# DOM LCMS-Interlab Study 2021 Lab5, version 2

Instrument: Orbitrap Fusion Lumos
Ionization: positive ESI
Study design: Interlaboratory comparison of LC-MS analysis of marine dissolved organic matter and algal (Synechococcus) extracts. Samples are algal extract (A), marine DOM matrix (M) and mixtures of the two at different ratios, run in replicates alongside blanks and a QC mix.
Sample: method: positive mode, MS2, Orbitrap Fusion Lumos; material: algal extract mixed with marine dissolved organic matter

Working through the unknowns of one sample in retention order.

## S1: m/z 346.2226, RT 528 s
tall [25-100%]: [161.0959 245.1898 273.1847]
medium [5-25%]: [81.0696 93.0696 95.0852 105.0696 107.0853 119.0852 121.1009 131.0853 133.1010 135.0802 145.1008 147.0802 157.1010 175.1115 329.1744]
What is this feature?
Likely formula C17H28O6 ([M+NH4]+, ion C17H32NO6+). A better scan would help confirm this.

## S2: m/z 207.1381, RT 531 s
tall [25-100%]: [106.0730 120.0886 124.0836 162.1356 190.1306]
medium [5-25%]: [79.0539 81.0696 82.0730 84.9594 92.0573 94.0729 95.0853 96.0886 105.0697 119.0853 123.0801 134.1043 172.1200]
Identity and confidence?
Ion formula C13H19O2+; adduct and structure open. A better scan would help confirm this. Some main peaks are unassigned, so the spectrum may be mixed.

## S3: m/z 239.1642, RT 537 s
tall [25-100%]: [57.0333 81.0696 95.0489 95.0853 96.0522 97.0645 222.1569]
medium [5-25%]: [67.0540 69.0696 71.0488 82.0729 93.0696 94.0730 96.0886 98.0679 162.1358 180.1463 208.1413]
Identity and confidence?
Fragments: 97.0645 C6H9O+, 95.0489 C6H7O+. Ion formula C14H23O3+; adduct and structure open. Some main peaks are unassigned, so the spectrum may be mixed.
